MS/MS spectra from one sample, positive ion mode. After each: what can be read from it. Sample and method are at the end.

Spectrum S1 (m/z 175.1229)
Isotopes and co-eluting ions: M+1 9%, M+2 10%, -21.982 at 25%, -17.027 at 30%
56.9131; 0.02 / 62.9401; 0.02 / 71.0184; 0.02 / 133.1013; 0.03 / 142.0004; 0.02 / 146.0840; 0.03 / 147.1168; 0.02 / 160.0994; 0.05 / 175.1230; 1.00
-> Best ion formula, uncertain: C11H15N2+. Estimated probability 0.74. Eluted at 1.9 min. Energy setting: 35.
Assigned peaks: 175.1230 = C11H15N2+ precursor; 160.0994 = C10H12N2+•; 146.0840 = C9H10N2+•; 133.1013 = C10H13+ (loss of CH2N2)

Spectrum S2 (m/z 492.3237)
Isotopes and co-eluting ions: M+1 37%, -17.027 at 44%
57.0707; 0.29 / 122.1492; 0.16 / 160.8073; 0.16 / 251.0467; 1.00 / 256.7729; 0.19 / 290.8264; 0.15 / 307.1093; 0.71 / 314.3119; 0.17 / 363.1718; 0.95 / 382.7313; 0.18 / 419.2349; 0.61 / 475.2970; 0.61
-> Tentatively bis(2,4-ditert-butylphenyl) hydrogen phosphate, CC(C)(C)c1ccc(OP(=O)(O)Oc2ccc(C(C)(C)C)cc2C(C)(C)C)c(C(C)(C)C)c1 or a related isomer (C28H43O4P, [M+NH4]+). Estimated probability 0.51. Eluted at 1.6 min. Energy setting: 35.
Assigned peaks: 475.2970 = C28H44O4P+ (loss of NH3); 419.2349 = C24H36O4P+ (loss of C4H11N); 363.1718 = C20H28O4P+; 307.1093 = C16H20O4P+; 251.0467 = C12H12O4P+; 57.0707 = C4H9+
Possible structures for C28H43O4P [M+NH4]+ (probability): bis(2,4-ditert-butylphenyl) hydrogen phosphate, CC(C)(C)c1ccc(OP(=O)(O)Oc2ccc(C(C)(C)C)cc2C(C)(C)C)c(C(C)(C)C)c1, p=36%; bis(2,6-ditert-butylphenyl) hydrogen phosphate, CC(C)(C)c1cccc(C(C)(C)C)c1OP(=O)(O)Oc1c(C(C)(C)C)cccc1C(C)(C)C, p=4%; bis(3,5-ditert-butylphenyl) hydrogen phosphate, CC(C)(C)c1cc(OP(=O)(O)Oc2cc(C(C)(C)C)cc(C(C)(C)C)c2)cc(C(C)(C)C)c1, p=3%; not listed, p=57%

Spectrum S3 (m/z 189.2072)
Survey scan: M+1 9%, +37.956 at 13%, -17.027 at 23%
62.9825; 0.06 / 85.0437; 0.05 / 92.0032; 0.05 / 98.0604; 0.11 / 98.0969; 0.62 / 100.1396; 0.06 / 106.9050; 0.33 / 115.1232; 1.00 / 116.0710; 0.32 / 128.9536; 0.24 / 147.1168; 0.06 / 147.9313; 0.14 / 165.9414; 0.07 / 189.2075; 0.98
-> Tentatively NCCCNCCCNCCCN or a related isomer (C9H24N4, [M+H]+). Estimated probability 0.51. Eluted at 1.2 min. Energy setting: 35.
Assigned peaks: 189.2075 = C9H25N4+ precursor; 115.1232 = C6H15N2+ (loss of C3H10N2); 98.0969 = C6H12N+ (loss of C3H13N3)
Possible structures for C9H24N4 [M+H]+ (probability): NCCCNCCCNCCCN, p=46%; not listed, p=54%

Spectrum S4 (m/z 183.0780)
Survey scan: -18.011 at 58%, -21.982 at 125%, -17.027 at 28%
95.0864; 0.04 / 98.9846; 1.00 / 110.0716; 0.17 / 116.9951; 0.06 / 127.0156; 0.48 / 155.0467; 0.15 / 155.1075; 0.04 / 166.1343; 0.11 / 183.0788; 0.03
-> Tentatively Triethyl phosphate, CCOP(=O)(OCC)OCC (C6H15O4P, [M+H]+). The call may need more than this one scan. Estimated probability 0.69. Eluted at 1.6 min. Energy setting: 35.
Assigned peaks: 183.0788 = C6H16O4P+ precursor; 155.0467 = C4H12O4P+ (loss of C2H4); 127.0156 = C2H8O4P+ (loss of C4H8); 98.9846 = H4O4P+ (loss of C6H12)
Possible structures for C6H15O4P [M+H]+ (probability): Triethyl phosphate, CCOP(=O)(OCC)OCC, p=69%; not listed, p=31%

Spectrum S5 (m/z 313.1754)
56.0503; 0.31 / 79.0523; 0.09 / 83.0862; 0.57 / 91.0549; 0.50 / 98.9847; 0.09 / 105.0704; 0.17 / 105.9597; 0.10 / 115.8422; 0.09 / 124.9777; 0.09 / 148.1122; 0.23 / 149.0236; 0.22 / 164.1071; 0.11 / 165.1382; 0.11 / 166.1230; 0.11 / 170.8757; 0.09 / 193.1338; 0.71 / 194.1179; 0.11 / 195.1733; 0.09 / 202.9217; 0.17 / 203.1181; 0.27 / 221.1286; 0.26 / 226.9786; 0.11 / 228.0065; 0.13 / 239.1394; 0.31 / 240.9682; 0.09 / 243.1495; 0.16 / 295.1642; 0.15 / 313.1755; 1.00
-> By mass alone: 166.1230 C10H16NO+, 164.1071 C10H14NO+, 148.1122 C10H14N+, 105.0704 C8H9+, 91.0549 C7H7+. Commonly read as 91.0549 (benzyl or tropylium), though other structures fit. The spectrum may be mixed. Eluted at 1.7 min. Energy setting: 35.

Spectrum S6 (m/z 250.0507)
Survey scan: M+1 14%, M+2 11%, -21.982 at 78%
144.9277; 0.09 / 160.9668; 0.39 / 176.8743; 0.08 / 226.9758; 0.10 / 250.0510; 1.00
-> Likely inorganic or metal-containing ion. Estimated probability 0.65. Eluted at 2.0 min. Energy setting: 35.

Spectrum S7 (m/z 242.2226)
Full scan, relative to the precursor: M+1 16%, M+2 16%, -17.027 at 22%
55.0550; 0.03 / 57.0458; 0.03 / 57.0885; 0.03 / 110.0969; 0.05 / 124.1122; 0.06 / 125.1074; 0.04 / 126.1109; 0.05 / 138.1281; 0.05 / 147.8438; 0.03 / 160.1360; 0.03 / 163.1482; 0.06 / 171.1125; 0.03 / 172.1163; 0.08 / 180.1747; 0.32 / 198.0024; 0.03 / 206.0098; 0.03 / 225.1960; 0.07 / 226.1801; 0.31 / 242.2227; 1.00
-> Neutral losses: NH3 to 225.1960. By mass alone: 138.1281 C9H16N+, 125.1074 C7H13N2+, 124.1122 C8H14N+, 110.0969 C7H12N+. Eluted at 1.6 min. Energy setting: 35.

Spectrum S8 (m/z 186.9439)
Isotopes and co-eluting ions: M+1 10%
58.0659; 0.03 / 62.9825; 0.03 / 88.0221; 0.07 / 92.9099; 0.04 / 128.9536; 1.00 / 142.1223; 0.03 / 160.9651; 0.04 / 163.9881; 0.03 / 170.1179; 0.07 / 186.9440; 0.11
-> Likely inorganic or metal-containing ion. Estimated probability 0.80. Eluted at 1.8 min. Energy setting: 35.

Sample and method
Instrument: Q Exactive
Run type: standard
Material: standard mix of compounds in water
Method: HILIC positive mode DDA
Sample: sample source: Standards; chromatography: HILIC; SeQuant ZIC- pHILIC (150 x 2.1mm,5um)
Data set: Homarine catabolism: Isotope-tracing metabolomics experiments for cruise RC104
